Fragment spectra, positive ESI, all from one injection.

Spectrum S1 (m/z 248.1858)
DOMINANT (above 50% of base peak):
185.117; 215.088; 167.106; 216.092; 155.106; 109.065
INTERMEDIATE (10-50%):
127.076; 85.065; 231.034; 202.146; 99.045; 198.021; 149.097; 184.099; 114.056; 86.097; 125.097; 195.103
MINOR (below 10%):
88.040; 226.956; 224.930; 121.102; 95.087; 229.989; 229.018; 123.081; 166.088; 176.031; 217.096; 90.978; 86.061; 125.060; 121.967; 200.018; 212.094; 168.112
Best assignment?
Fragment formulas: 185.117 C10H17O3+, 167.106 C10H15O2+, 155.106 C9H15O2+, 109.065 C7H9O+. Likely formula C12H22O4 ([M+NH4]+, ion C12H26NO4+). (p = 0.74). Eluted at 51 s.

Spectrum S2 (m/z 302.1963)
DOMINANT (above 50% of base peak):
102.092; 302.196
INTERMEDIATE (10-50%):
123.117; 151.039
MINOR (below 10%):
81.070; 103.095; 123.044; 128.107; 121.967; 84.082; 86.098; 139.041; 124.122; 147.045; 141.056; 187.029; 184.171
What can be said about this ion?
Assigned ions: 151.039 C8H7O3+, 128.107 C7H14NO+, 123.117 C9H15+, 123.044 C7H7O2+, 102.092 C5H12NO+, 81.070 C6H9+. Tentatively CC1(C)CC(OC(=O)CCC(=O)O)CC(C)(C)N1CCO (C15H27NO5, [M+H]+). (p = 0.64). Eluted at 55 s.
Candidates for C15H27NO5 [M+H]+, with the chance of each: CC1(C)CC(OC(=O)CCC(=O)O)CC(C)(C)N1CCO: 64%; CC1(C)CC(O)CC(C)(C)N1CCOC(=O)CCC(=O)O: 5%; CCON1C(C)(C)CC(OC(=O)CCC(=O)O)CC1(C)C: 4%; CC(O)N1C(C)(C)CC(OC(=O)CCC(=O)O)CC1(C)C: 3%; not listed: 24%

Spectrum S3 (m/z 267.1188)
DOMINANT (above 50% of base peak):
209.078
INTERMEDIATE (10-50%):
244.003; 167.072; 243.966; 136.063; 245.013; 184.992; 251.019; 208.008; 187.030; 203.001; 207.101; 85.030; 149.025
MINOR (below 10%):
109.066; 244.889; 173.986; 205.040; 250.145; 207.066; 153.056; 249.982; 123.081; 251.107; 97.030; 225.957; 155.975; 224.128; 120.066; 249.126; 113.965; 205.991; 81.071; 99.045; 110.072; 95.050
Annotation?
Tentative composition C12H20NaO5+. A better scan would help confirm this. Eluted at 56 s.

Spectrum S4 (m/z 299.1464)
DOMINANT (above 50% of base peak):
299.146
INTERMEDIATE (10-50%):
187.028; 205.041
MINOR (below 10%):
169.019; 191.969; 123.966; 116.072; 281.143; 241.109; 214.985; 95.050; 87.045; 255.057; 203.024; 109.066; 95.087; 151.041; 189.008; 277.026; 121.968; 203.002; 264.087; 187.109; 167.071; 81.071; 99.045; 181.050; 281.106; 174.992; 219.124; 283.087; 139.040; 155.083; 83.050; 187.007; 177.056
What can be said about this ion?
Tentative composition C13H24NaO6+. A better scan would help confirm this. Eluted at 56 s.

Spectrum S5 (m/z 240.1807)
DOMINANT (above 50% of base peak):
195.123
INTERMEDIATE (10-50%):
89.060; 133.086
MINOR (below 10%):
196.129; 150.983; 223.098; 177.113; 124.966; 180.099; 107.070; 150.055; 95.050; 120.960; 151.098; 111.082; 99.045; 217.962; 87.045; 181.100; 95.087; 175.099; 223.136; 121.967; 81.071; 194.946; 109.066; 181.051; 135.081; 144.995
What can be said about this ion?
Assigned ions: 195.123 C8H19O5+, 177.113 C8H17O4+, 107.070 C4H11O3+, 89.060 C4H9O2+. Tentatively 3,6,9,12-Tetraoxatetradecan-1-ol, CCOCCOCCOCCOCCO (C10H22O5, [M+NH4]+). (p = 0.70). Eluted at 49 s.
Candidates for C10H22O5 [M+NH4]+, with the chance of each: 3,6,9,12-Tetraoxatetradecan-1-ol, CCOCCOCCOCCOCCO: 70%; not listed: 30%

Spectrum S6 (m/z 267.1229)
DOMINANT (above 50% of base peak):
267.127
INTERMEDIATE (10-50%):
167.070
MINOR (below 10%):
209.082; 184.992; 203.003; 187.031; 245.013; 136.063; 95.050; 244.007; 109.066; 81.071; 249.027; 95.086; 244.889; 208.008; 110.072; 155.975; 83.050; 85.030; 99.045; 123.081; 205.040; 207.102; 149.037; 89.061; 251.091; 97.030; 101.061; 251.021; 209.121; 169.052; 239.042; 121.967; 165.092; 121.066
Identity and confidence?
Neutral losses: C2H4O2 to 207.102. By mass alone: 95.086 C7H11+. Eluted at 51 s.

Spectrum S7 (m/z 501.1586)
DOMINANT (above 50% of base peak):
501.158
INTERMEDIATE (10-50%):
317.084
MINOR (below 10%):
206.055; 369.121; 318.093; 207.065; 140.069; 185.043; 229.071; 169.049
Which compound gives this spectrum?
Fragment formulas: 317.084 C11H18NaO9+, 207.065 C11H11O4+, 185.043 C6H10NaO5+. [M+Na]+ of C20H30O13; a weak lead is COc1cc(OC)c(OC2OC(COC3OCC(O)(CO)C3O)C(O)C(O)C2O)c(OC)c1 or something close to it. Class: Organooxygen compounds. (p = 0.51). Eluted at 48 s.

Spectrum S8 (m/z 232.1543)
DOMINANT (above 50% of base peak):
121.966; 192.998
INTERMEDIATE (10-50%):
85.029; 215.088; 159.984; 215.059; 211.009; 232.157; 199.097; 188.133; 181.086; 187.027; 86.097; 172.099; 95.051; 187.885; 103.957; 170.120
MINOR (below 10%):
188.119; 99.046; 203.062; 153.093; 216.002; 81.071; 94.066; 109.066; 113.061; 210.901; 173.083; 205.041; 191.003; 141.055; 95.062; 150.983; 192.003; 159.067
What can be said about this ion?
Main product ions: 86.097 C5H12N+, 85.029 C4H5O2+. Tentative composition C11H22NO4+. Much of the strong signal is not assigned to this ion. Eluted at 53 s.

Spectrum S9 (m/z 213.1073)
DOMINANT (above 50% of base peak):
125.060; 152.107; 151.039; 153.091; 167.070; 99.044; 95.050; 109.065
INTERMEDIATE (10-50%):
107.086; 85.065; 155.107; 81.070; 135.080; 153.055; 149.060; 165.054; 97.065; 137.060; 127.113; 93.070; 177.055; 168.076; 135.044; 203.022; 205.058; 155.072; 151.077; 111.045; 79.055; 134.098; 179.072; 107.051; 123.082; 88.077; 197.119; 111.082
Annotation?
By mass alone: 109.065 C7H9O+, 107.086 C8H11+, 95.050 C6H7O+, 85.065 C5H9O+, 81.070 C6H9+. Eluted at 61 s.

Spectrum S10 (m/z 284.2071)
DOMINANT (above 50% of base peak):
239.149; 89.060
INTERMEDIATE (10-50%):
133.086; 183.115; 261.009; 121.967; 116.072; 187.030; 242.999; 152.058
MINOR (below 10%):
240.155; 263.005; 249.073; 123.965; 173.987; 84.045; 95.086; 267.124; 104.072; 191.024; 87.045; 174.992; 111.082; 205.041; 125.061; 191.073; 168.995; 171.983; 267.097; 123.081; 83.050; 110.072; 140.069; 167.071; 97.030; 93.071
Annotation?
Likely formula C12H26O6 ([M+NH4]+, ion C12H30NO6+). A better scan would help confirm this. (p = 0.84). Eluted at 48 s.
Candidates for C12H26O6 [M+NH4]+, with the chance of each: 3,6,9,12,15-Pentaoxaheptadecan-1-ol, CCOCCOCCOCCOCCOCCO: 44%; not listed: 56%

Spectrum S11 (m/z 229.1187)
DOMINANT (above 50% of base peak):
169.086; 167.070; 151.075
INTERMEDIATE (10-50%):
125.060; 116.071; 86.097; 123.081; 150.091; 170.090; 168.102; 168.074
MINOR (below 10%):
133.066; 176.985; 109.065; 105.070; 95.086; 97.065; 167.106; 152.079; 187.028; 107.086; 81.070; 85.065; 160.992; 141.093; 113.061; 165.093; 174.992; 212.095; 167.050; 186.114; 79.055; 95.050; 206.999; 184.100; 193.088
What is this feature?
Fragment formulas: 169.086 C9H13O3+, 167.070 C9H11O3+, 151.075 C9H11O2+. Likely formula C10H16N2O4 ([M+H]+, ion C10H17N2O4+). (p = 0.82). Eluted at 57 s.

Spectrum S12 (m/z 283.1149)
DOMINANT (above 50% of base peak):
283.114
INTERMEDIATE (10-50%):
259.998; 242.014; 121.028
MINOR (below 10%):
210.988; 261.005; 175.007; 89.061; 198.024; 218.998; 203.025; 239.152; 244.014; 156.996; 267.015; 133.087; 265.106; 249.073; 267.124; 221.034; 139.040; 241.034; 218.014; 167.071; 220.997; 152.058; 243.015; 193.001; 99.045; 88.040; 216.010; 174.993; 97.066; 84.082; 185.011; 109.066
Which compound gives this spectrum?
Fragment formulas: 133.087 C6H13O3+, 121.028 C7H5O2+. Tentative composition C12H20NaO6+. Eluted at 59 s.

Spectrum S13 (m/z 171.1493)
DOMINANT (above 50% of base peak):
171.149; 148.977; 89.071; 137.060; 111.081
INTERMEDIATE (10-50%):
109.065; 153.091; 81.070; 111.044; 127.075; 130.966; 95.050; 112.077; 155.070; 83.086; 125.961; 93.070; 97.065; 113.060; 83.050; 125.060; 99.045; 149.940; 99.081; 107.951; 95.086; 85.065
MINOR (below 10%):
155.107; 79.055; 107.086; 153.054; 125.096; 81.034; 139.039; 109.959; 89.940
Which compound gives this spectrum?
Tentative composition C9H19N2O+. A better scan would help confirm this. Much of the strong signal is not assigned to this ion. Eluted at 53 s.

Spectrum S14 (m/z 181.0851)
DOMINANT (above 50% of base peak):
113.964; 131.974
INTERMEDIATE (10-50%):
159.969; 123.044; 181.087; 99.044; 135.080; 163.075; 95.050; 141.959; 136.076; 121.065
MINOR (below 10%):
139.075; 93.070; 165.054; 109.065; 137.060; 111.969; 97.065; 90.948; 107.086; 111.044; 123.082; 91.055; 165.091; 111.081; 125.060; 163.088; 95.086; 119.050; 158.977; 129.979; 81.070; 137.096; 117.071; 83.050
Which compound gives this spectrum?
Tentative composition C10H13O3+. Much of the strong signal is not assigned to this ion. Eluted at 56 s.

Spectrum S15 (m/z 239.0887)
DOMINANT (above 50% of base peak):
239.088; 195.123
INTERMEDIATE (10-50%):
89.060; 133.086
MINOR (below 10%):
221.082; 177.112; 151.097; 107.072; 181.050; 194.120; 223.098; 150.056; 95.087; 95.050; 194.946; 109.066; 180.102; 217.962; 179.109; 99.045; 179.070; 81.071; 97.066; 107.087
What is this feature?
Tentative composition C10H16NaO5+. A better scan would help confirm this. Eluted at 52 s.

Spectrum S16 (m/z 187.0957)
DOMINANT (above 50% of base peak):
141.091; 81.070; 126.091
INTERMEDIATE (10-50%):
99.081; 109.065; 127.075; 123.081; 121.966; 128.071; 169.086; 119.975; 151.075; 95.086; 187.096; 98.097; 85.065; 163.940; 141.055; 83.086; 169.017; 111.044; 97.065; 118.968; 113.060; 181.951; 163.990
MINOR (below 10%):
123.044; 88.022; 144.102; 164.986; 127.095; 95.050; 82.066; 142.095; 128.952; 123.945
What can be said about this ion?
Tentative composition C9H15O4+. A better scan would help confirm this. (p = 0.89). Eluted at 57 s.

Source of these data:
Mass spectrometer: Orbitrap (Q-Exactive)
Study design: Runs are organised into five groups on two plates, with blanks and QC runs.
Sample metadata: run type: blank
